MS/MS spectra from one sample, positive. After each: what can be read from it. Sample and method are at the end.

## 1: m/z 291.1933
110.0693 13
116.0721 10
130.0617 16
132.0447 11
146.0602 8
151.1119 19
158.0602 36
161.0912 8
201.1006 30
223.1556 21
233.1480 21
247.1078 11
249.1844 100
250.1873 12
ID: Composition C18H27O3+; not identified further. This scan alone may not settle the call. Much of the strong signal is not assigned to this ion. RT = 488 s

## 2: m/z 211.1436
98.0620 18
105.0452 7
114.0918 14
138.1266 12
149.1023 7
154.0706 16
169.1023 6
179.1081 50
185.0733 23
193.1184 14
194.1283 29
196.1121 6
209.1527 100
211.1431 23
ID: Tentative composition C11H19N2O2+. This spectrum alone may not be enough to confirm it. Much of the strong signal is not assigned to this ion. RT = 490 s

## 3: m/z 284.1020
108.0900 6
120.0395 6
149.0261 6
149.1339 7
167.0602 53 C11H7N2+
167.1027 6
185.0709 100 C11H9N2O+ loss of C4H5NO2
186.0748 12
189.0617 6
213.0648 35 C12H9N2O2+ loss of C3H5NO
214.0697 9
238.1013 34
239.1136 6
280.1646 7
ID: Ion C15H14N3O3+, likely [M+H]+ of C15H13N3O3; structure open. This scan alone may not settle the call. (p = 0.70). RT = 490 s

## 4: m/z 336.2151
119.0480 22 C8H7O+
120.0791 13
123.0433 31 C7H7O2+
130.0651 11 C9H8N+
136.0760 100 C8H10NO+
137.1333 10
147.0433 29 C9H7O2+
159.0926 15
165.0535 71 C9H9O3+
166.0567 15
169.0785 8
182.0870 8
188.0703 15
249.1447 10
ID: Tentatively C10:0 N-Acyl Tyrosine, CCCCCCCCCC(=O)NC(Cc1ccc(O)cc1)C(=O)O or a related isomer (C19H29NO4, [M+H]+). This scan alone may not settle the call. (p = 0.69). RT = 491 s.
Chance of each structure for C19H29NO4 [M+H]+: C10:0 N-Acyl Tyrosine, CCCCCCCCCC(=O)NC(Cc1ccc(O)cc1)C(=O)O 0.39; other 0.61

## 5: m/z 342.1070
112.1172 5
127.0888 5
152.9771 5
153.0701 6 C12H9+
159.0919 6 C10H11N2+
167.0749 6
171.0837 5
181.0761 24 C12H9N2+
199.0852 100 C12H11N2O+
200.0885 20
209.0697 11 C13H9N2O+
227.0795 14
228.0857 8
234.0435 5
ID: Ion C17H16N3O5+, likely [M+H]+ of C17H15N3O5; structure open. This scan alone may not settle the call. (p = 0.83). RT = 500 s.
Chance of each structure for C17H15N3O5 [M+H]+: Cc1nc(C(=O)NC(CC(=O)O)C(=O)O)cc2c1[nH]c1ccccc12 (in silico) 0.14; other 0.86

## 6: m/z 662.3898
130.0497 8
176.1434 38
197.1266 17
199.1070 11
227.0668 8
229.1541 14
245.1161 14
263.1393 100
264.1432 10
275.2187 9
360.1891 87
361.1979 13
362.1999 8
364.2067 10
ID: By mass alone: 130.0497 C5H8NO3+. RT = 500 s

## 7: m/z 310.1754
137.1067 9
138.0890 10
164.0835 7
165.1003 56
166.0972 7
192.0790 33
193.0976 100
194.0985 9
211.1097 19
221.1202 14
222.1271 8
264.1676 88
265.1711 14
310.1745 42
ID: Tentative composition C15H24N3O4+. This scan alone may not settle the call. RT = 503 s

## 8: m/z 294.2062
130.0644 15 C9H8N+
132.0774 13
158.0589 27 C10H8NO+
161.0956 100 C11H13O+
162.1001 11
165.0544 29 C9H9O3+
175.1123 32 C12H15O+
179.1057 53 C11H15O2+
201.1063 46
203.1080 32
221.1151 60
222.1217 12
247.1068 21
249.1590 13
ID: Tentatively dopamine-C9:0, CCCCCCCCC(=O)NCCc1ccc(O)c(O)c1 or a related isomer (C17H27NO3, [M+H]+). (p = 0.58). RT = 505 s.
Chance of each structure for C17H27NO3 [M+H]+: dopamine-C9:0, CCCCCCCCC(=O)NCCc1ccc(O)c(O)c1 0.43; other 0.57

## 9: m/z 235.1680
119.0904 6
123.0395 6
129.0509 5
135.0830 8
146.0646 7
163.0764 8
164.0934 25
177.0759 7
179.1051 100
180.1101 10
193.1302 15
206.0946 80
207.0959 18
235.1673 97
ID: Composition C15H23O2+; not identified further. This scan alone may not settle the call. RT = 506 s

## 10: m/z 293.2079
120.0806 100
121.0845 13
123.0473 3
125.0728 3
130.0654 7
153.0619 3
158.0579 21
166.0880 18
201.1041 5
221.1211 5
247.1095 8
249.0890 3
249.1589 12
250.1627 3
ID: Unknown. RT = 509 s

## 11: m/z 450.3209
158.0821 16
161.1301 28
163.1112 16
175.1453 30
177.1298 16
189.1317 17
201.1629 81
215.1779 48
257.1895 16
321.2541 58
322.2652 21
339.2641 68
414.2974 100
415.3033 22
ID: Composition C26H44NO5+; not identified further. This scan alone may not settle the call. RT = 510 s

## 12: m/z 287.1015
110.0722 24
112.0397 25 C5H6NO2+
116.0706 17 C5H10NO2+
120.0803 100 C8H10N+
140.0328 18
166.0849 7 C9H12NO2+
175.0174 7
178.1338 18
223.0828 17 C11H13NO4+•
223.1519 23
228.0906 7
234.1241 7
241.0955 37
242.1039 20 C14H14N2O2+•
ID: [M+H]+ of C15H14N2O4; best candidate, uncertain: O=C(NC(Cc1ccccc1)C(=O)O)c1ncccc1O. (p = 0.56). RT = 510 s.
Chance of each structure for C15H14N2O4 [M+H]+: O=C(NC(Cc1ccccc1)C(=O)O)c1ncccc1O 0.56; other 0.44

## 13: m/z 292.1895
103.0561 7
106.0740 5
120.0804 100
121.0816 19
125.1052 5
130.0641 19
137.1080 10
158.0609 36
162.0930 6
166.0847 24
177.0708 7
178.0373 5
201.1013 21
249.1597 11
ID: Composition C17H26NO3+; not identified further. This scan alone may not settle the call. RT = 511 s

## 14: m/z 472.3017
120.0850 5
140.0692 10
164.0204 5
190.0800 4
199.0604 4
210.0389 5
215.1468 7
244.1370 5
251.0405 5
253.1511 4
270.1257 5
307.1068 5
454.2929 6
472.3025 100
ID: Composition C26H43NNaO5+; not identified further. Another ion of the same compound would help confirm this. RT = 513 s

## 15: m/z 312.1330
132.9878 3
167.0592 14 C11H7N2+
168.0609 4
181.0781 4
185.0715 100 C11H9N2O+
186.0754 6
194.0700 3
195.0510 4
213.0658 31 C12H9N2O2+ loss of C5H9NO
248.1165 19
249.1213 8
266.1271 54 C16H16N3O+ loss of CH2O2
267.1332 9
268.1276 3
ID: Ion C17H18N3O3+, likely [M+H]+ of C17H17N3O3; structure open. This scan alone may not settle the call. (p = 0.93). RT = 518 s.
Chance of each structure for C17H17N3O3 [M+H]+: CC(C)C(NC(=O)c1cc2c(cn1)[nH]c1ccccc12)C(=O)O 0.28; CC(C)C(NC(=O)c1nccc2c1[nH]c1ccccc12)C(=O)O (in silico) 0.08; other 0.64

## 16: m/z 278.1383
107.0483 5 C7H7O+
116.9685 4
120.0810 100 C8H10N+
121.0835 10
149.0197 5
166.0913 8
195.1396 3
203.0830 6
208.1316 5
213.0593 4
224.1255 5
235.0868 3
246.0938 5
251.0801 14
ID: Ion C15H20NO4+, likely [M+H]+ of C15H19NO4; structure open. Likely class: Carboxylic acids and derivatives. This scan alone may not settle the call. (p = 0.77). RT = 518 s

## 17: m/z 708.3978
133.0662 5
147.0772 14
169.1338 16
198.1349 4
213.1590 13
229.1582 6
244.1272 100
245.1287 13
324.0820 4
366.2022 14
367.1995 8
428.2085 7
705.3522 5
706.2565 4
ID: Tentative composition C38H54N5O8+. This scan alone may not settle the call. RT = 527 s

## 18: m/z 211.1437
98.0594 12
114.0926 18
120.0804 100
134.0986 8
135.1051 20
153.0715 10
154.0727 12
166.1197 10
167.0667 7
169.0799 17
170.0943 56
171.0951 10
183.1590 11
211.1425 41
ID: Composition C11H19N2O2+; not identified further. RT = 528 s

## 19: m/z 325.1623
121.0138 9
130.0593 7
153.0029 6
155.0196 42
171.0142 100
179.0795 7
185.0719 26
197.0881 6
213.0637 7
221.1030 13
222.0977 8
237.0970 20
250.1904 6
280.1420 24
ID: Precursor loses CH3NO to 280.1420. RT = 528 s

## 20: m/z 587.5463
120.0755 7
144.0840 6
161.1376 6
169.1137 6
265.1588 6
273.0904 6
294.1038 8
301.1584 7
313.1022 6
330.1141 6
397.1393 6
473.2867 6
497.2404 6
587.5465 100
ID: Tentative composition C36H72N2NaO2+. Another ion of the same compound would help confirm this. RT = 534 s

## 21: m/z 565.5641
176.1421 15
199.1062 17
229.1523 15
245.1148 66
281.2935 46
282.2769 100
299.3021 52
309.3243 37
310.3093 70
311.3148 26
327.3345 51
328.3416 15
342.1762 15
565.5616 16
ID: Tentative composition C36H73N2O2+. RT = 534 s

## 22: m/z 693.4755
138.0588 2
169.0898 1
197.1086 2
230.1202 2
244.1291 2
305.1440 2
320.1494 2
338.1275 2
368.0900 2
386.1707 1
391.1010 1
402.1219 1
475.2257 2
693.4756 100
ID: Tentative composition C34H70NaO12+. Another ion of the same compound would help confirm this. RT = 541 s

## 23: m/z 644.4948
133.0854 100 C6H13O3+
158.9738 10
174.9752 19
177.1107 56
183.1576 9
196.0707 9
221.1441 11
239.1490 15 C10H23O6+
371.2283 13 C16H35O9+
396.2626 14
459.2787 47 C20H43O11+
489.2657 12
602.3563 9
644.4988 10 C32H70NO11+ precursor
ID: Ion C32H70NO11+, likely [M+NH4]+ of C32H66O11; structure open. This scan alone may not settle the call. (p = 0.86). RT = 542 s.
Chance of each structure for C32H66O11 [M+NH4]+: CCCCCCCCCCCCOCCOCCOCCOCCOCCOCCOCCOCCOCCOCCO 0.17; CCCCCCCCCCC(C)OCCOCCOCCOCCOCCOCCOCCOCCOCCOCCO (in silico) 0.03; other 0.80

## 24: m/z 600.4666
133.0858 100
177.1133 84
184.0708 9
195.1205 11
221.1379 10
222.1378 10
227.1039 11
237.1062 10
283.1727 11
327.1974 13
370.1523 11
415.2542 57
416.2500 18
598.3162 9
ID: Tentatively Polidocanol, CCCCCCCCCCCCOCCOCCOCCOCCOCCOCCOCCOCCOCCO or a related isomer (C30H62O10, [M+NH4]+). RT = 543 s

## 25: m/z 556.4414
133.0851 100 C6H13O3+
134.0915 12
177.1124 48 C8H17O4+
178.1179 6
189.0828 8
221.1381 20 C10H21O5+
239.1506 11 C13H21NO3+•
263.1372 8
283.1735 13 C12H27O7+
303.1928 7
327.1980 17
371.2263 77 C16H35O9+
372.2293 8
373.2303 9
ID: Ion C28H62NO9+, likely [M+NH4]+ of C28H58O9; structure open. This scan alone may not settle the call. (p = 0.83). RT = 544 s.
Chance of each structure for C28H58O9 [M+NH4]+: Octaethylene glycol monododecyl ether, CCCCCCCCCCCCOCCOCCOCCOCCOCCOCCOCCOCCO 0.38; other 0.62

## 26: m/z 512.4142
133.0847 100 C6H13O3+
134.0871 8
151.0945 5
177.1118 44 C8H17O4+
195.1197 14
221.1361 8
222.1429 6
239.1489 17 C10H23O6+
283.1270 10
283.1733 6
283.2637 7
284.1320 6
327.2029 75
328.2091 8
ID: Tentative composition C26H58NO8+. This scan alone may not settle the call. (p = 0.79). RT = 548 s.
Chance of each structure for C26H54O8 [M+NH4]+: Dodecylheptaglycol, CCCCCCCCCCCCOCCOCCOCCOCCOCCOCCOCCO 0.28; other 0.72

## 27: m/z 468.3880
133.0614 8
133.0852 100
135.1001 7
151.0922 9
177.1098 29
194.0970 8
195.1241 27 C11H17NO2+•
221.1344 7
225.0455 8
231.1379 8
239.1463 20
282.1002 9
283.1748 79 C12H27O7+
284.1785 11
ID: Tentative composition C24H54NO7+. This scan alone may not settle the call. (p = 0.73). RT = 549 s

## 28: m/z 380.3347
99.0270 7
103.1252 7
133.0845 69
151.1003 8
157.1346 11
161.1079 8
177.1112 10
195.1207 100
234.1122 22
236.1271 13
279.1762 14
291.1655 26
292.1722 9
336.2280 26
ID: Tentative composition C20H46NO5+. Much of the strong signal is not assigned to this ion. RT = 551 s

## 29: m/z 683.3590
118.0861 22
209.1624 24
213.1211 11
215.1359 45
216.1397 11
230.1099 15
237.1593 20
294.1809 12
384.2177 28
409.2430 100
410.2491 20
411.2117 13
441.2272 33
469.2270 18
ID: By mass alone: 118.0861 C5H12NO2+. RT = 556 s

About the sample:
Species: Staphylococcus aureus
Mass spectrometer: maXis
Treatment: monoculture
Strain: JE2
Material: culture supernatant XAD16 extract
Setting: anaerobic culture
Method: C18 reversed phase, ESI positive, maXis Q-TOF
Medium: BHI liquid medium
Title: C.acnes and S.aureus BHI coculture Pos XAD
